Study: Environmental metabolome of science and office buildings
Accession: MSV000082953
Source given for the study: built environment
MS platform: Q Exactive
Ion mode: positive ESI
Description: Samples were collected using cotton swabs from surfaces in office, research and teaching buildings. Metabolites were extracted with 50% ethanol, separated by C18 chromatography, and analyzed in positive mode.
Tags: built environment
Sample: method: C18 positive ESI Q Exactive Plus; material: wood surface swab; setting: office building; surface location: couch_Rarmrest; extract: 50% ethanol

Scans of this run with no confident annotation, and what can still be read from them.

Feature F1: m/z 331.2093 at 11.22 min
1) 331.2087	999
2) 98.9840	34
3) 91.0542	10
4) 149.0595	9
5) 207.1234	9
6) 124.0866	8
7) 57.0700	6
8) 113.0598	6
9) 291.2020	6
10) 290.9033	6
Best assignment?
Fragments with one fitting formula: 124.0866 C6H10N3+, 113.0598 C6H9O2+, 91.0542 C7H7+, 57.0700 C4H9+. Commonly read as 91.0542 (benzyl or tropylium), though other structures fit. No confident formula. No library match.

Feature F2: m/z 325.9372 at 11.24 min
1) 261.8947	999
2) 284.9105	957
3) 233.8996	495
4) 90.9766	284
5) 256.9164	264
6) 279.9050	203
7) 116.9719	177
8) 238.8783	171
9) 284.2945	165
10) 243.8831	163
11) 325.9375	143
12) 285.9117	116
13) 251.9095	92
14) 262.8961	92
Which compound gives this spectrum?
Reads as inorganic or metal-containing ion. Confidence 0.80.

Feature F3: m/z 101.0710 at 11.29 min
1) 59.0606	999 (C2H7N2+ (C2H2O lost))
2) 60.0446	108 (C2H6NO+ (C2H3N lost))
3) 101.0709	97 (C4H9N2O+ precursor)
4) 56.0498	64 (C3H6N+ (CH3NO lost))
5) 58.0654	40
6) 58.0290	26
7) 84.0807	26
8) 83.0855	18
9) 60.0639	16
10) 55.0546	15
Identity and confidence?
Ion C4H9N2O+, likely [M+H]+ of C4H8N2O; structure open. Confidence 0.80.

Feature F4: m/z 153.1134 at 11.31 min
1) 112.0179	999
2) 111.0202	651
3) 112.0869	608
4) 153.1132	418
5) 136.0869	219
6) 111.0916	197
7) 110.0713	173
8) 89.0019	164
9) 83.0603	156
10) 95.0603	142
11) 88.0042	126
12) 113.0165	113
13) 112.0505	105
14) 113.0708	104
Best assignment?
Ion formula C7H13N4+; adduct and structure open. Some main peaks are unassigned, so the spectrum may be mixed.

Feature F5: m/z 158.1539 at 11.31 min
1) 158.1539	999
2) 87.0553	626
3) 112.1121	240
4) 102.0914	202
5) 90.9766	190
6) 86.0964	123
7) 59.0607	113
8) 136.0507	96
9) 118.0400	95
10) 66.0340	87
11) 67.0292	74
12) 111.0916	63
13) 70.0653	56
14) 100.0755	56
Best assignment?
Ion C9H20NO+, likely [M+H]+ of C9H19NO; structure open.

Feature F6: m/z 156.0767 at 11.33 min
1) 110.0713	999 (C5H8N3+ (CH2O2 lost))
2) 114.0914	809
3) 139.0741	527 (C6H9N3O+•)
4) 98.0475	521
5) 69.0448	426 (C3H5N2+ (C3H5NO2 lost))
6) 114.1026	194
7) 97.0760	175 (C5H9N2+ (CHNO2 lost))
8) 138.1024	164
9) 111.0917	159
10) 112.0871	125 (C5H10N3+ (CO2 lost))
11) 115.0502	123 (C4H7N2O2+ (C2H3N lost))
12) 115.0943	108
13) 70.0652	101 (C4H8N+ (C2H2N2O2 lost))
14) 72.0808	94 (C4H10N+ (C2N2O2 lost))
Annotation?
[M+H]+ of C6H9N3O2; best candidate, uncertain: histidine, NC(Cc1c[nH]cn1)C(=O)O. Confidence 0.56.
Possible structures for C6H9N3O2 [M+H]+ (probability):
  56% histidine, NC(Cc1c[nH]cn1)C(=O)O
  44% not listed

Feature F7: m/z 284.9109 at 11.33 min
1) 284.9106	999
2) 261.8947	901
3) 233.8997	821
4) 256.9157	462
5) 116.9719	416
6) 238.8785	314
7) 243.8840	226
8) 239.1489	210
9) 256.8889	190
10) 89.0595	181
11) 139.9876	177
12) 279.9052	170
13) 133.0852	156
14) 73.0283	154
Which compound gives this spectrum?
Reads as inorganic or metal-containing ion. Confidence 0.80.

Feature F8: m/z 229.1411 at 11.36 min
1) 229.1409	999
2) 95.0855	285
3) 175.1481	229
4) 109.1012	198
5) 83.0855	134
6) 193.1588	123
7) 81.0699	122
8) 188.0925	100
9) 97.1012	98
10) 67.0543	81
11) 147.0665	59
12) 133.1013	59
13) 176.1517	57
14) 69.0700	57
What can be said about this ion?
No confident formula. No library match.
